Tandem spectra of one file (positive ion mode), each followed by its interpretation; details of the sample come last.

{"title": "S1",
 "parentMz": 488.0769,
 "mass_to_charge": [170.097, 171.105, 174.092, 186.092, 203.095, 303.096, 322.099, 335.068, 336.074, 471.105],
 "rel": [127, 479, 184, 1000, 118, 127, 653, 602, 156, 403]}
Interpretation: Tentative formulas, best first: C21H18N3O9S+ (score 0.30, explains 87%). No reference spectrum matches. Retention time: 14.7 min.

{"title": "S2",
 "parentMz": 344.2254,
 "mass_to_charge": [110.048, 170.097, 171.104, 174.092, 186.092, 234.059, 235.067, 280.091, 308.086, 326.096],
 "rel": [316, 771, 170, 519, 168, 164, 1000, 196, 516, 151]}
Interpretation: Formula: undetermined. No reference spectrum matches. Retention time: 14.7 min.

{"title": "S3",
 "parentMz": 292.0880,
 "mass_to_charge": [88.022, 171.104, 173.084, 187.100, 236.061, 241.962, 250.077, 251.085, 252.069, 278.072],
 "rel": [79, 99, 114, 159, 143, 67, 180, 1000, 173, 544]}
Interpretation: Losses from the precursor: C2H2O to 250.077. Formula: undetermined. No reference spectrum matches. Retention time: 14.7 min.

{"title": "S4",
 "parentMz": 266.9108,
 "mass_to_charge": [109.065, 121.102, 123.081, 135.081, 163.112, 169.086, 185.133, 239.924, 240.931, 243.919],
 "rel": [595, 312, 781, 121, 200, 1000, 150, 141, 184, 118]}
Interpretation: Formula: undetermined. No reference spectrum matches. Retention time: 14.7 min.

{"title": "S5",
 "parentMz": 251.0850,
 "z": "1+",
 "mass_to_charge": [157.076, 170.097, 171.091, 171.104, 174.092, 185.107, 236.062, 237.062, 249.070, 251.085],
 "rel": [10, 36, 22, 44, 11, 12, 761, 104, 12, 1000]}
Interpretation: Likely Dansylamide, CN(C)c1cccc2c(S(N)(=O)=O)cccc12 (C12H14N2O2S, [M+H]+). Class: Naphthalenes. Retention time: 14.7 min.
Possible structures for C12H14N2O2S [M+H]+ (probability): 0.78 Dansylamide, CN(C)c1cccc2c(S(N)(=O)=O)cccc12; 0.22 not listed
Fragment ions: 251.085 C12H15N2O2S+ precursor; 236.062 C11H12N2O2S+•

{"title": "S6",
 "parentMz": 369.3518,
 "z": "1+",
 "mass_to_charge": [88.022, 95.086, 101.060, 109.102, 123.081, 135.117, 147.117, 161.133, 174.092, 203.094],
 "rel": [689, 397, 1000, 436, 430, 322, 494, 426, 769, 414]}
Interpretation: Best ion formula, uncertain: C27H45+. Some main peaks are unassigned, so the spectrum may be mixed. Retention time: 14.7 min.

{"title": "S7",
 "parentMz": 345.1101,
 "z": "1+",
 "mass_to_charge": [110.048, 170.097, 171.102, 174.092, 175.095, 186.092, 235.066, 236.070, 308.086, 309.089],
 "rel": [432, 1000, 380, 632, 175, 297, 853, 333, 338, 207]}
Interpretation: C17H18N3O3S+; most likely C17H17N3O3S as [M+H]+. No structure assigned. What was isolated is the M+1 isotope of that ion. Retention time: 14.7 min.

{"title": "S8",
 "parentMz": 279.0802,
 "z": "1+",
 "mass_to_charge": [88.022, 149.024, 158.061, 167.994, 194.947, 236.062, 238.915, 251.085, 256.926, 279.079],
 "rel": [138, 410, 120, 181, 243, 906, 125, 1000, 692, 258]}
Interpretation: Losses from the precursor: CO to 251.085. Formula: undetermined. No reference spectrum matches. Retention time: 14.7 min.

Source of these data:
Source given for the study: environmental samples
Material: fracking fluid
Method: amino acid targeted analysis
Dataset: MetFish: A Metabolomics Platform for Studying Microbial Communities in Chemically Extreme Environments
